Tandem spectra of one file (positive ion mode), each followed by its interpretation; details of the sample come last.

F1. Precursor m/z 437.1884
437.1943 (45) = C21H29N2O8+ (precursor) | 363.8385 (22) | 265.0801 (11) | 238.0921 (27) = C8H16NO7+ | 237.0878 (28) = C11H13N2O4+ | 219.0735 (43) | 209.0948 (10) | 193.0598 (17) | 165.0349 (18) | 164.0340 (100) = C8H6NO3+ | 159.0826 (12) | 136.0395 (38) = C7H6NO2+ | 121.1023 (19) = C9H13+ | 120.0462 (12)
Assignment: Tentative composition C21H29N2O8+. Class: Benzene and substituted derivatives. (p = 0.65). Eluted at 20.3 min.
Ranked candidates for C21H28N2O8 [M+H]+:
- Deisovalerylblastmycin, CCCCC1C(=O)OC(C)C(NC(=O)c2cccc(NC=O)c2O)C(=O)OC(C)C1O 48%
- something else 52%

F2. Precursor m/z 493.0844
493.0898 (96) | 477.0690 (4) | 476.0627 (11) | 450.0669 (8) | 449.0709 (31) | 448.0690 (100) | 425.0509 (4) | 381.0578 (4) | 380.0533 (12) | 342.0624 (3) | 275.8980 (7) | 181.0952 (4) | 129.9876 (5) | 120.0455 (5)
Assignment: Neutral losses: NH3 to 476.0627, CH3NO to 448.0690. Eluted at 21.0 min.

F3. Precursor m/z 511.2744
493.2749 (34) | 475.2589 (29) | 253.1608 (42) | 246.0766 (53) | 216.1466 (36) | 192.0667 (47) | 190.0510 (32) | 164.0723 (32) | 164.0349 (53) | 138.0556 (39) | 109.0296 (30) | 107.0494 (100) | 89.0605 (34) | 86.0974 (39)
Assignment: Neutral losses: 2 H2O to 475.2589. Small ions: 138.0556 C7H8NO2+, 107.0494 C7H7O+, 89.0605 C4H9O2+, 86.0974 C5H12N+. Eluted at 21.6 min.

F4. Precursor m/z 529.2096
529.2153 (29) = C25H34N2NaO9+ (precursor) | 368.1927 (8) = C15H30NO9+ | 367.1927 (28) | 366.1891 (100) = C17H29NNaO6+ | 288.0638 (4) | 287.0623 (25) | 268.1513 (5) = C12H23NNaO4+ | 266.1446 (6) | 265.1419 (61) = C13H22NaO4+ | 186.0169 (63) = C8H5NNaO3+ | 177.0921 (7) = C11H13O2+ | 157.0501 (5) = C7H9O4+ | 124.0372 (32) = C4H7NNaO2+ | 86.0971 (6) = C5H12N+
Assignment: [M+Na]+ of C25H34N2O9; a weak lead is Antimycin A4a, CCCCC1C(=O)OC(C)C(NC(=O)c2cccc(NC=O)c2O)C(=O)OC(C)C1OC(=O)C(C)C or something close to it. Class: Benzene and substituted derivatives. (p = 0.52). Eluted at 21.7 min.
Ranked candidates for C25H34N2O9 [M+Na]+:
- Antimycin A4a, CCCCC1C(=O)OC(C)C(NC(=O)c2cccc(NC=O)c2O)C(=O)OC(C)C1OC(=O)C(C)C 18%
- Antimycin A4, CCCCC1C(=O)OC(C)C(NC(=O)c2cccc(NC=O)c2O)C(=O)OC(C)C1OC(=O)CCC 18%
- CCCCC1C(=O)OC(C)C(NC(=O)c2cccc(NC=O)c2O)C(=O)OCC1OC(=O)CC(C)C 3%
- something else 61%

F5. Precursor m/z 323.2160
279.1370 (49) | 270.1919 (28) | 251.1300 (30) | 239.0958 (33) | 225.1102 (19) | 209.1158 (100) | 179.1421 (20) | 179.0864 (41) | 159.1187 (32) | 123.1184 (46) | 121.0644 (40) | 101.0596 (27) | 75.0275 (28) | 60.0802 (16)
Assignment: Small ions: 60.0802 C3H10N+. Eluted at 23.0 min.

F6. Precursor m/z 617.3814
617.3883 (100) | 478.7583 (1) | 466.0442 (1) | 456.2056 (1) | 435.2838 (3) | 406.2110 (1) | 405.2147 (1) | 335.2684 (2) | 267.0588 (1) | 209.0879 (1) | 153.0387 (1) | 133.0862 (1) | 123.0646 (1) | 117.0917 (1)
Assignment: Small ions: 133.0862 C6H13O3+, 117.0917 C6H13O2+. Eluted at 23.3 min.

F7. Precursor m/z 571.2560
571.2617 (48) = C28H40N2NaO9+ (precursor) | 411.3479 (6) | 409.2363 (30) | 408.2361 (100) = C20H35NNaO6+ | 308.1908 (15) | 307.1878 (46) | 288.0639 (6) | 287.0633 (32) = C12H12N2NaO5+ | 259.0754 (7) = C18H11O2+ | 187.0197 (7) | 186.0166 (78) = C8H5NNaO3+ | 124.0376 (19) = C4H7NNaO2+ | 89.0603 (11) = C4H9O2+ | 71.0865 (5) = C5H11+
Assignment: [M+Na]+ of C28H40N2O9; best candidate, uncertain: Antimycin A, CCCCCCC1C(=O)OC(C)C(NC(=O)c2cccc(NC=O)c2O)C(=O)OC(C)C1OC(=O)CC(C)C. Class: Benzene and substituted derivatives. (p = 0.61). Eluted at 24.5 min.
Ranked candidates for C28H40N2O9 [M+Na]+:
- Antimycin A, CCCCCCC1C(=O)OC(C)C(NC(=O)c2cccc(NC=O)c2O)C(=O)OC(C)C1OC(=O)CC(C)C 61%
- Antimycin A1a, CCCCCCC1C(=O)OC(C)C(NC(=O)c2cccc(NC=O)c2O)C(=O)OC(C)C1OC(=O)C(C)CC 14%
- CCCCCCC1C(=O)OC(C)C(NC(=O)c2cccc(NC=O)c2O)C(=O)OC(C)C1C(C)(CC)C(=O)O 3%
- something else 22%

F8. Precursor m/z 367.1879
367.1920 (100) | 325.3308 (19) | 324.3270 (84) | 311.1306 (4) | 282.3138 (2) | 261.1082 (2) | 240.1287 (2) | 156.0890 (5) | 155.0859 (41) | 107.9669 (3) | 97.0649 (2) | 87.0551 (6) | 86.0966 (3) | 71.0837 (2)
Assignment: Small ions: 155.0859 C12H11+, 87.0551 C3H7N2O+. Eluted at 25.3 min.

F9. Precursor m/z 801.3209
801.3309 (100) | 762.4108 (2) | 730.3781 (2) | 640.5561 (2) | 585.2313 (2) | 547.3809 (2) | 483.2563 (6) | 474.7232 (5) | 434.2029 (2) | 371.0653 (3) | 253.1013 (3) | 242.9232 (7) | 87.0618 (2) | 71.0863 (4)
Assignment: Small ions: 71.0863 C5H11+. Eluted at 26.0 min.

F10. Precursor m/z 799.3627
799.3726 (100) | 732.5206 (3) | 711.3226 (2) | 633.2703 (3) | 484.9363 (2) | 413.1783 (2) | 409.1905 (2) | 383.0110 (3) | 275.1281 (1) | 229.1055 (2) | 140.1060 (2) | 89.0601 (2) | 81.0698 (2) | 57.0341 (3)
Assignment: Small ions: 89.0601 C4H9O2+, 81.0698 C6H9+, 57.0341 C3H5O+. Eluted at 26.5 min.

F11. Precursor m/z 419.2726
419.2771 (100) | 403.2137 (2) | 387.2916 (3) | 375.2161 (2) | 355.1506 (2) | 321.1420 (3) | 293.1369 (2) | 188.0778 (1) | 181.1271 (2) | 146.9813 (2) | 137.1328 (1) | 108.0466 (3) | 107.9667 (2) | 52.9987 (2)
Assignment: Small ions: 137.1328 C10H17+. Eluted at 26.5 min.

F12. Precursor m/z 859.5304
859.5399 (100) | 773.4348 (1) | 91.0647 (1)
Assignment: Tentative composition C43H80NaO15+. This ion alone may not settle the call. Eluted at 26.8 min.

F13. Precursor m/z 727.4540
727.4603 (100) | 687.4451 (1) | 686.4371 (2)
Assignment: Composition C37H68NaO12+; not identified further. This ion alone may not settle the call. Eluted at 27.0 min.

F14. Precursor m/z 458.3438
458.3502 (12) = C25H48NO6+ (precursor) | 315.1800 (47) = C16H27O6+ | 291.2341 (11) | 271.1525 (11) | 247.2048 (23) = C17H27O+ | 223.1692 (14) = C14H23O2+ | 166.0956 (10) | 165.0908 (43) = C10H13O2+ | 133.0859 (70) | 121.0648 (100) = C8H9O+ | 91.0764 (13) = C4H11O2+ | 89.0601 (57) | 71.0846 (51) | 57.0695 (27) = C4H9+
Assignment: [M+NH4]+ of C25H44O6; a weak lead is CCCCCCCCCc1ccc(OCCOCCOCCOCCOCCO)cc1 or something close to it. (p = 0.51). Eluted at 28.6 min.
Ranked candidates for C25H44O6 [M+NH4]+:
- CCCCCCCCCc1ccc(OCCOCCOCCOCCOCCO)cc1 17%
- CCCCCCC(C)(C)c1ccc(OCCOCCOCCOCCOCCO)cc1 13%
- something else 70%

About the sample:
Sample origin: Streptomyces sp.
Material: culture broth
Strain: CBMAI 2043
Data set: Endophytic Streptomyces sp. CBMAI 2043
Keywords: Streptomyces, endophytic, Citrus
Accession: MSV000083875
